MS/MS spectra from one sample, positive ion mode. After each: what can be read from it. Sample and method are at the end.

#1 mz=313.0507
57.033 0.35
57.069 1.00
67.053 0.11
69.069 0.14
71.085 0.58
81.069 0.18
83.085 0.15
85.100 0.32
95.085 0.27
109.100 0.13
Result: By mass alone: 109.100 C8H13+, 95.085 C7H11+, 85.100 C6H13+, 83.085 C6H11+, 81.069 C6H9+, 71.085 C5H11+, 69.069 C5H9+, 67.053 C5H7+, 57.069 C4H9+, 57.033 C3H5O+. Ranked ion formulas (unconfirmed): C8H13N2O11+ (88% of fragment height); C12H14ClN4O2S+ (88% of fragment height); C9H17N2O6S2+ (89% of fragment height). Retention 3.0 min.

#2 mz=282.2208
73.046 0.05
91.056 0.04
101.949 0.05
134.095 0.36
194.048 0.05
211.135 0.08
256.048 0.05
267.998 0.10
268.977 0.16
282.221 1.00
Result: Ion formula C20H28N+; adduct and structure open. Retention 3.1 min.

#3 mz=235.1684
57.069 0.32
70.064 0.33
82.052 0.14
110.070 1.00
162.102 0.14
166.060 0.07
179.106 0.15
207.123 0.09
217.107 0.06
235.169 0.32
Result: Losses from the precursor: C4H8 to 179.106. By mass alone: 162.102 C9H12N3+, 70.064 C4H8N+, 57.069 C4H9+. Often a marker: 70.064 (proline immonium); isomers are possible. Retention 3.1 min.

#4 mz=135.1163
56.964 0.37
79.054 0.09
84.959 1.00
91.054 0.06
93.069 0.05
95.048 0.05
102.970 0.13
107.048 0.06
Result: Tentative composition C10H15+. This ion alone may not settle the call. Much of the strong signal is not assigned to this ion. Retention 3.1 min.

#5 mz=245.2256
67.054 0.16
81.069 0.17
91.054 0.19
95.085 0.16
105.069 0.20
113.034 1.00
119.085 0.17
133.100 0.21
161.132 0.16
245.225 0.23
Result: Ion formula C18H29+; adduct and structure open. (p = 1.00). Retention 3.1 min.
Ranked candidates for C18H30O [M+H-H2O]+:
octadeca-6,10,12,15-tetraen-9-ol, CCC=CCC=CC=CC(O)CC=CCCCCC, p=11%
octadeca-7,9,12,15-tetraen-6-ol, CCC=CCC=CCC=CC=CC(O)CCCCC, p=10%
octadeca-4,6,9,12-tetraen-3-ol, CCCCCC=CCC=CCC=CC=CC(O)CC, p=4%
not listed, p=75%
Annotated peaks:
67.054 C5H7+
81.069 C6H9+
91.054 C7H7+
95.085 C7H11+
105.069 C8H9+
119.085 C9H11+
133.100 C10H13+
161.132 C12H17+ loss of C6H12
245.225 C18H29+ precursor

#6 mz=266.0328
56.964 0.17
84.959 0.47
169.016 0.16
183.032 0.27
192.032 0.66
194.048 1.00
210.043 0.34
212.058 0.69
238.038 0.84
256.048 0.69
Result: Likely calcium adduct ion: CaC10H12NO5+. (p = 0.68). Retention 3.1 min.

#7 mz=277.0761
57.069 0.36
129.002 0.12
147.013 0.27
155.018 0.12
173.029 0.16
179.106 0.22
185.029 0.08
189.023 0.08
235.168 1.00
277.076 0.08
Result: By mass alone: 57.069 C4H9+. Retention 3.1 min.

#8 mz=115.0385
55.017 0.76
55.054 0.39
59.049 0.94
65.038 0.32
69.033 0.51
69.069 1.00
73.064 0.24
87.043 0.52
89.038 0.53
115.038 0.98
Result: Losses from the precursor: CO to 87.043, CH2O2 to 69.033, C2H4O2 to 55.017. By mass alone: 87.043 C4H7O2+, 69.033 C4H5O+, 65.038 C5H5+, 59.049 C3H7O+, 55.054 C4H7+, 55.017 C3H3O+. Retention 3.1 min.

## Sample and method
Sample origin: Homo sapiens
Acquired on: Orbitrap Fusion Lumos
Method: C18 HSS T3, positive mode
Material: plasma (NIST RM 8231 suite)
Group: suite 2 material C
Extract: cold ethanol protein precipitation
Study: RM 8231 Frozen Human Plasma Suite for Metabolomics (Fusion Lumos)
